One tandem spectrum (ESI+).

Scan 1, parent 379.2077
strong (>30%): 325.1750 [C16H25N2O5+ (loss of 3 H2O)] 86.0965 [C5H12N+]
medium (5-30%): 360.1656 299.1597 [C14H23N2O5+ (loss of C2H8O3)] 281.1489 [C14H21N2O4+ (loss of C2H10O4)] 215.1389 [C10H19N2O3+] 168.0655 [C8H10NO3+] 158.1176 [C8H16NO2+] 140.0706 [C7H10NO2+] 132.1018 [C6H14NO2+] 124.0757 [C7H10NO+] 122.0600 [C7H8NO+] 120.0808 [C8H10N+] 84.0445 [C4H6NO+] 83.0492 [C5H7O+] 74.0603 [C3H8NO+] 70.0654 [C4H8N+] 58.0655 [C3H8N+]
ID: Ion formula probably C16H31N2O8+. Another ion of the same compound would help confirm this. tR 57 s.

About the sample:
Organism: Homo sapiens
Mass spectrometer: Q Exactive
Study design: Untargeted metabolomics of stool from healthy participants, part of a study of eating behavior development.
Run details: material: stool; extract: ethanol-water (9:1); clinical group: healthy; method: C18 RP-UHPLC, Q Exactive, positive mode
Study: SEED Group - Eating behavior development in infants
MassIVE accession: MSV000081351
